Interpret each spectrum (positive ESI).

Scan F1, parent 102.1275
MAJOR, 20-100%: 102.1283 [C6H16N+ (precursor)] | MINOR, 0-20%: 98.0623 74.0962 [C4H12N+ (loss of C2H4)] 72.0820 61.0287 59.0602 58.0653 [C3H8N+ (loss of C3H8)] 46.0643 [C2H8N+ (loss of C4H8)]
ID: Likely Triethylamine, CCN(CC)CC (C6H15N, [M+H]+). A better scan would help confirm this. It comes off at 25.4 min.
Chance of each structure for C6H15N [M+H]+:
  76% Triethylamine, CCN(CC)CC
  24% not listed

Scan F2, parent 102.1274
MAJOR, 20-100%: 102.1282 [C6H16N+ (precursor)] 74.0969 [C4H12N+ (loss of C2H4)] 58.0645 [C3H8N+ (loss of C3H8)] | MINOR, 0-20%: 85.0277 75.1005 60.0436 59.0587 59.0379 46.0656 [C2H8N+ (loss of C4H8)]
ID: Tentatively Triethylamine, CCN(CC)CC or a related isomer (C6H15N, [M+H]+). Class: Organonitrogen compounds. It comes off at 25.4 min.
Chance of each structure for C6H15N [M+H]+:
  48% Triethylamine, CCN(CC)CC
  52% not listed

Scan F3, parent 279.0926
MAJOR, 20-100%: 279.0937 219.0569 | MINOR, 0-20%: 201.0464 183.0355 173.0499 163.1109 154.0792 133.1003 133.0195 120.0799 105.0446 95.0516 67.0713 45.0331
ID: Precursor loses C6H6 to 201.0464. Low-mass fragments fit 105.0446 C6H5N2+, 45.0331 C2H5O+. No formula scored well. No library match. It comes off at 25.2 min.

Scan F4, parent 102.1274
MAJOR, 20-100%: 102.1278 [C6H16N+ (precursor)] 58.0646 [C3H8N+ (loss of C3H8)] | MINOR, 0-20%: 75.0992 74.0961 [C4H12N+ (loss of C2H4)] 72.0790 70.0365 61.0278 59.0602 59.0306 58.0287 46.0666
ID: C6H16N+; most likely C6H15N as [M+H]+. No structure assigned. A better scan would help confirm this. It comes off at 25.5 min.
Chance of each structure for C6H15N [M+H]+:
  27% Triethylamine, CCN(CC)CC
  25% hexylamine, CCCCCCN
  7% 1,3-Dimethylbutylamine, CC(C)CC(C)N
  41% not listed

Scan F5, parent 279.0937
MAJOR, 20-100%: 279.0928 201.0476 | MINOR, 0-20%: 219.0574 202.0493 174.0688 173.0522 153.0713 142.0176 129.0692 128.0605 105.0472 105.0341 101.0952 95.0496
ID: Tentative composition C18H16OP+. A better scan would help confirm this. It comes off at 25.1 min.

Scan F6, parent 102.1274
MAJOR, 20-100%: 102.1280 [C6H16N+ (precursor)] 74.0964 [C4H12N+ (loss of C2H4)] 58.0656 [C3H8N+ (loss of C3H8)] | MINOR, 0-20%: 100.0818 97.0280 72.0819 61.0603 59.0647 59.0319 58.0865 46.0645 [C2H8N+ (loss of C4H8)]
ID: Tentatively Triethylamine, CCN(CC)CC (C6H15N, [M+H]+). Class: Organonitrogen compounds. A better scan would help confirm this. It comes off at 25.1 min.
Chance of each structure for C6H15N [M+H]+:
  61% Triethylamine, CCN(CC)CC
  39% not listed

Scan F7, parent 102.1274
MAJOR, 20-100%: 102.1274 [C6H16N+ (precursor)] 74.0957 [C4H12N+ (loss of C2H4)] | MINOR, 0-20%: 100.0772 88.0231 72.0802 [C4H10N+ (loss of C2H6)] 70.0433 58.0659 [C3H8N+ (loss of C3H8)] 58.0280 57.0792
ID: Tentatively Triethylamine, CCN(CC)CC (C6H15N, [M+H]+). Class: Organonitrogen compounds. A better scan would help confirm this. It comes off at 25.6 min.
Chance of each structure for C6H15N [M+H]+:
  63% Triethylamine, CCN(CC)CC
  37% not listed

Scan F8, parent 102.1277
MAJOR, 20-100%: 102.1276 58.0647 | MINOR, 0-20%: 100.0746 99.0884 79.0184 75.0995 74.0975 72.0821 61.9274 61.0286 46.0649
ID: The ion is C6H16N+. A better scan would help confirm this. It comes off at 25.3 min.

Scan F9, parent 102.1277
MAJOR, 20-100%: 102.1279 [C6H16N+ (precursor)] 74.0968 [C4H12N+ (loss of C2H4)] 58.0646 [C3H8N+ (loss of C3H8)] | MINOR, 0-20%: 100.0757 72.0789 46.0638
ID: C6H16N+; most likely C6H15N as [M+H]+. No structure assigned. Class: Organonitrogen compounds. It comes off at 25.5 min.
Chance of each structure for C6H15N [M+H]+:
  44% Triethylamine, CCN(CC)CC
  56% not listed

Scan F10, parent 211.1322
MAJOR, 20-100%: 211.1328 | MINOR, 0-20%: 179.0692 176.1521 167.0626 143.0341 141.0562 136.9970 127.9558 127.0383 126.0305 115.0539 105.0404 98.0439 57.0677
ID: The ion is C12H19O3+. It comes off at 25.6 min.

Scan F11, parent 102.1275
MAJOR, 20-100%: 102.1277 [C6H16N+ (precursor)] 74.0967 [C4H12N+ (loss of C2H4)] 58.0654 [C3H8N+ (loss of C3H8)] | MINOR, 0-20%: 100.0757 97.0276 88.0236 79.0206 70.0131 46.0652 [C2H8N+ (loss of C4H8)]
ID: Tentatively Triethylamine, CCN(CC)CC or a related isomer (C6H15N, [M+H]+). Class: Organonitrogen compounds. It comes off at 25.1 min.
Chance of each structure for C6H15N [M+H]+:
  46% Triethylamine, CCN(CC)CC
  54% not listed

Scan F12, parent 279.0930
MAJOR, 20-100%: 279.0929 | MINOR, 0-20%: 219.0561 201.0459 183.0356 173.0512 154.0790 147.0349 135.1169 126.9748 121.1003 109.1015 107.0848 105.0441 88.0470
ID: Tentative composition C18H16OP+. It comes off at 25.4 min.

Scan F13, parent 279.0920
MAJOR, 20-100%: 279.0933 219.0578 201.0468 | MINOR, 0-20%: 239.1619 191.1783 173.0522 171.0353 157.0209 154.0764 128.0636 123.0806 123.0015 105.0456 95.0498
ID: The ion is C18H16OP+. It comes off at 25.5 min.

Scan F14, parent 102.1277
MAJOR, 20-100%: 102.1273 [C6H16N+ (precursor)] 74.0962 [C4H12N+ (loss of C2H4)] 58.0657 [C3H8N+ (loss of C3H8)] | MINOR, 0-20%: 100.0767 91.0008 88.0247 72.0821 60.0647 46.0638
ID: Likely Triethylamine, CCN(CC)CC (C6H15N, [M+H]+). Class: Organonitrogen compounds. A better scan would help confirm this. It comes off at 25.3 min.
Chance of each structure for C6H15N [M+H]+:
  78% Triethylamine, CCN(CC)CC
  22% not listed

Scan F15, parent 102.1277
MAJOR, 20-100%: 102.1277 [C6H16N+ (precursor)] | MINOR, 0-20%: 97.0295 76.9749 74.0963 [C4H12N+ (loss of C2H4)] 73.0881 58.0644 [C3H8N+ (loss of C3H8)]
ID: C6H16N+; most likely C6H15N as [M+H]+. No structure assigned. Class: Organonitrogen compounds. It comes off at 25.2 min.
Chance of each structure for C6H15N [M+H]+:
  30% Triethylamine, CCN(CC)CC
  9% hexylamine, CCCCCCN
  61% not listed

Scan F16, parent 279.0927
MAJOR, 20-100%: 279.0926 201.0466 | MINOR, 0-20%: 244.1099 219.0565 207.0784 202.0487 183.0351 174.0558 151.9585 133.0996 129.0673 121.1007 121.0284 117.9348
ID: Tentatively Triphenylphosphine oxide, O=P(c1ccccc1)(c1ccccc1)c1ccccc1 (C18H15OP, [M+H]+). It comes off at 25.4 min.

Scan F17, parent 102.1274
MAJOR, 20-100%: 102.1276 [C6H16N+ (precursor)] 74.0958 [C4H12N+ (loss of C2H4)] 58.0646 [C3H8N+ (loss of C3H8)] | MINOR, 0-20%: 100.0302 74.1080 72.0802 [C4H10N+ (loss of C2H6)] 62.0325 46.0652 [C2H8N+ (loss of C4H8)]
ID: C6H16N+; most likely C6H15N as [M+H]+. No structure assigned. Class: Organonitrogen compounds. It comes off at 25.3 min.
Chance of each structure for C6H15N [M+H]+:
  47% Triethylamine, CCN(CC)CC
  53% not listed

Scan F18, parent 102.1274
MAJOR, 20-100%: 102.1278 [C6H16N+ (precursor)] 58.0651 [C3H8N+ (loss of C3H8)] | MINOR, 0-20%: 97.0281 75.1020 74.0967 [C4H12N+ (loss of C2H4)] 72.0846 61.0287 46.0643 [C2H8N+ (loss of C4H8)]
ID: Likely Triethylamine, CCN(CC)CC (C6H15N, [M+H]+). A better scan would help confirm this. It comes off at 25.4 min.
Chance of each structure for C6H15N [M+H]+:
  76% Triethylamine, CCN(CC)CC
  24% not listed

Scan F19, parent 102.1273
MAJOR, 20-100%: 102.1277 [C6H16N+ (precursor)] 58.0649 [C3H8N+ (loss of C3H8)] | MINOR, 0-20%: 100.0068 86.0949 74.0971 [C4H12N+ (loss of C2H4)] 72.0807 [C4H10N+ (loss of C2H6)] 46.0700
ID: Likely Triethylamine, CCN(CC)CC (C6H15N, [M+H]+). A better scan would help confirm this. It comes off at 25.4 min.
Chance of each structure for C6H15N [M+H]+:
  78% Triethylamine, CCN(CC)CC
  22% not listed

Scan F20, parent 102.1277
MAJOR, 20-100%: 102.1278 [C6H16N+ (precursor)] 74.0974 [C4H12N+ (loss of C2H4)] 61.0274 58.0646 [C3H8N+ (loss of C3H8)] 46.0647 [C2H8N+ (loss of C4H8)] | MINOR, 0-20%: 100.0054 97.0069 88.0223 73.0843 72.0807 [C4H10N+ (loss of C2H6)] 70.0129 59.0678 55.9346
ID: Tentatively Triethylamine, CCN(CC)CC (C6H15N, [M+H]+). Class: Organonitrogen compounds. A better scan would help confirm this. It comes off at 25.1 min.
Chance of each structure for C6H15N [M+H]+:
  61% Triethylamine, CCN(CC)CC
  39% not listed

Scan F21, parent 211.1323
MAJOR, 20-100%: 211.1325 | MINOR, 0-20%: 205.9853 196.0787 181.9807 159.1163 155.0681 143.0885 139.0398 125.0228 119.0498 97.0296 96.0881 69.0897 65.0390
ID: Tentative composition C12H19O3+. It comes off at 25.2 min.

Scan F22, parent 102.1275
MAJOR, 20-100%: 102.1280 [C6H16N+ (precursor)] 58.0654 [C3H8N+ (loss of C3H8)] | MINOR, 0-20%: 75.1022 74.0967 [C4H12N+ (loss of C2H4)] 61.0291 59.0611 58.0287 55.0184 45.0522
ID: Likely Triethylamine, CCN(CC)CC (C6H15N, [M+H]+). Class: Organonitrogen compounds. A better scan would help confirm this. It comes off at 25.5 min.
Chance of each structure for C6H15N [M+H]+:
  76% Triethylamine, CCN(CC)CC
  24% not listed

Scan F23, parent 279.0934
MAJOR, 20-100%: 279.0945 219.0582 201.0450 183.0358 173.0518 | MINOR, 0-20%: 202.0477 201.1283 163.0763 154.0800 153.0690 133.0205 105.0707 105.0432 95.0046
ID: Tentative composition C18H16OP+. It comes off at 25.3 min.

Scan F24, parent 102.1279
MAJOR, 20-100%: 102.1276 [C6H16N+ (precursor)] | MINOR, 0-20%: 75.0993 74.0969 [C4H12N+ (loss of C2H4)] 72.0806 [C4H10N+ (loss of C2H6)] 58.0649 [C3H8N+ (loss of C3H8)] 46.0637
ID: Tentatively Triethylamine, CCN(CC)CC or a related isomer (C6H15N, [M+H]+). It comes off at 25.1 min.
Chance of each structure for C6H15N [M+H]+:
  48% Triethylamine, CCN(CC)CC
  52% not listed

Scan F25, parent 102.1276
MAJOR, 20-100%: 102.1275 [C6H16N+ (precursor)] 74.0964 [C4H12N+ (loss of C2H4)] | MINOR, 0-20%: 75.1007 74.1092 72.0807 [C4H10N+ (loss of C2H6)] 61.0286 60.0442 59.0321 58.0653 [C3H8N+ (loss of C3H8)] 46.0653 [C2H8N+ (loss of C4H8)]
ID: C6H16N+; most likely C6H15N as [M+H]+. No structure assigned. Class: Organonitrogen compounds. It comes off at 25.3 min.
Chance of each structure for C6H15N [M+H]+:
  45% Triethylamine, CCN(CC)CC
  55% not listed

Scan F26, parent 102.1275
MAJOR, 20-100%: 102.1275 [C6H16N+ (precursor)] 74.0956 [C4H12N+ (loss of C2H4)] | MINOR, 0-20%: 100.0760 72.0801 [C4H10N+ (loss of C2H6)] 61.0277 59.0609 58.0669 56.0637 46.0649 [C2H8N+ (loss of C4H8)]
ID: Tentatively Triethylamine, CCN(CC)CC (C6H15N, [M+H]+). Class: Organonitrogen compounds. A better scan would help confirm this. It comes off at 25.2 min.
Chance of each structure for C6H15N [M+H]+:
  67% Triethylamine, CCN(CC)CC
  4% hexylamine, CCCCCCN
  29% not listed

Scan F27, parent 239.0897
MAJOR, 20-100%: 221.0806 [C12H13O4+ (loss of H2O)] | MINOR, 0-20%: 239.0918 [C12H15O5+ (precursor)] 220.0680 206.0553 203.0737 193.0860 [C11H13O3+ (loss of CH2O2)] 147.1188 144.9832 135.0355 123.0806 [C8H11O+] 105.0694 [C8H9+] 96.9218 91.0547 [C7H7+] 78.0450
ID: The ion is C12H15O5+. A better scan would help confirm this. It comes off at 25.6 min.

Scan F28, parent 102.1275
MAJOR, 20-100%: 102.1280 [C6H16N+ (precursor)] 74.0958 [C4H12N+ (loss of C2H4)] 58.0657 [C3H8N+ (loss of C3H8)] | MINOR, 0-20%: 100.0741 88.0222 80.0153 72.0816 [C4H10N+ (loss of C2H6)] 61.0283 59.0604 59.0310 56.0495 53.9972 46.0644 [C2H8N+ (loss of C4H8)]
ID: C6H16N+; most likely C6H15N as [M+H]+. No structure assigned. Class: Organonitrogen compounds. It comes off at 25.5 min.
Chance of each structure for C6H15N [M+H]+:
  47% Triethylamine, CCN(CC)CC
  53% not listed

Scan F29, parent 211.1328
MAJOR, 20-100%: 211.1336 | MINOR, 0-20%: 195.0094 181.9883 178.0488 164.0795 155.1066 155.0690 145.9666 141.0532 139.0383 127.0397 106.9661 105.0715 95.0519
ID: Tentative composition C12H19O3+. A better scan would help confirm this. It comes off at 25.2 min.

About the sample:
Sample origin: Stereospermum acuminatissimum
Study design: Dereplication of iridoid-type compounds in an extract of Stereospermum acuminatissimum using GNPS molecular networking.
Project: extraction of irridoids from stereospermum genus.
